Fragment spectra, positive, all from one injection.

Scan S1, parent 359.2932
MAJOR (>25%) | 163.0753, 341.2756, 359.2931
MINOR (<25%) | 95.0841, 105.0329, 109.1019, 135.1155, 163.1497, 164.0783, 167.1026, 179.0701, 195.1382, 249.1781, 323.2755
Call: Ion formula probably C24H39O2+. (p = 0.81). tR 377 s.
Peak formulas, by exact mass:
- 95.0841 C7H11+
- 105.0329 C7H5O+
- 109.1019 C8H13+
- 135.1155 C10H15+
- 163.0753 C10H11O2+
- 163.1497 C12H19+
- 195.1382 C12H19O2+
- 323.2755 C24H35+ loss of 2 H2O
- 359.2931 C24H39O2+ precursor

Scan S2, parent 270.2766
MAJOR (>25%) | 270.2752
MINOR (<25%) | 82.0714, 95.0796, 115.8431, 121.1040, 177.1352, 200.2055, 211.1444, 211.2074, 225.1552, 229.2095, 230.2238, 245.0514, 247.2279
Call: Not annotated. tR 422 s.

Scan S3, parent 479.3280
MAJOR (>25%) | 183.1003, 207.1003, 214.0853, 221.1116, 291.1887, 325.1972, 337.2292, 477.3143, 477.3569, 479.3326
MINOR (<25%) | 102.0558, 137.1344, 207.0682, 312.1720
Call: Ion formula probably C26H48NaO6+. A better scan would help confirm this. Much of the strong signal is not assigned to this ion. tR 445 s.

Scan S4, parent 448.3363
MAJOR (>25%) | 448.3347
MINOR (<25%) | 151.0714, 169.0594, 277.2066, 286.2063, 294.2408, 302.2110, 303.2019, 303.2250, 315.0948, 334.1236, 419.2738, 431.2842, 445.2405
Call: Ion formula probably C25H47NNaO4+. Another ion of the same compound would help confirm this. tR 458 s.

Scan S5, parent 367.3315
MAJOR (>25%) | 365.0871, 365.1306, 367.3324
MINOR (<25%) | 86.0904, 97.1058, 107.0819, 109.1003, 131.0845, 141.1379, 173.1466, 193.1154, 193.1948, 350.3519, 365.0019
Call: Ion formula probably C27H43+. A better scan would help confirm this. tR 486 s.

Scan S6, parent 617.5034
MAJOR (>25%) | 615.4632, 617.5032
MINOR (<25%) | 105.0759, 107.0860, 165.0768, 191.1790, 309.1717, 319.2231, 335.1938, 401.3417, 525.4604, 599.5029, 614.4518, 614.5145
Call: Fragments with one fitting formula: 107.0860 C8H11+. tR 509 s.

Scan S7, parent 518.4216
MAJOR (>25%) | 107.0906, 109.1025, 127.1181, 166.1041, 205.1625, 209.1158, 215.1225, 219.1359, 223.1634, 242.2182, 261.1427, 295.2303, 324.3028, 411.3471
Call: Ion formula probably C30H57NNaO4+. Another ion of the same compound would help confirm this. tR 511 s.

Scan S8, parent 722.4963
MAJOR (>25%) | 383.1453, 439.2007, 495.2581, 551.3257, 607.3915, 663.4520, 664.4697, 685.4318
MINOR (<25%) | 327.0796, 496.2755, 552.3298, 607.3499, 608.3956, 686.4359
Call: Candidate ion formulas, none certain: C37H73NO10P+ (score 0.12, explains 81%). tR 531 s.

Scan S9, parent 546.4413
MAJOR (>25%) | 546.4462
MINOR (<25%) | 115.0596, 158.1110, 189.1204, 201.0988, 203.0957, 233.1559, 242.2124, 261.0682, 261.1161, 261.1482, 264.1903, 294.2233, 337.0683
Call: Ion formula probably C32H61NNaO4+. Another ion of the same compound would help confirm this. tR 536 s.

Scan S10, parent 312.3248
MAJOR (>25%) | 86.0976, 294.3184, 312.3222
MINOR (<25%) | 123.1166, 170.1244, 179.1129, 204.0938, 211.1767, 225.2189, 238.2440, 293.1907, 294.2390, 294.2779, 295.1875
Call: Candidate ion formulas, none certain: C20H42NO+ (score 0.18, explains 31%). Fragments with one fitting formula: 86.0976 C5H12N+. Possible markers: 86.0976 (leucine or isoleucine immonium). tR 541 s.

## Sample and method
Sample origin: Homo sapiens
Acquired on: maXis
Sample metadata: extract: 80% methanol; treatment: decomposition of donor body outdoors; material: skin swab; clinical group: deceased; method: reverse phase C18, positive ESI, maXis II
Title: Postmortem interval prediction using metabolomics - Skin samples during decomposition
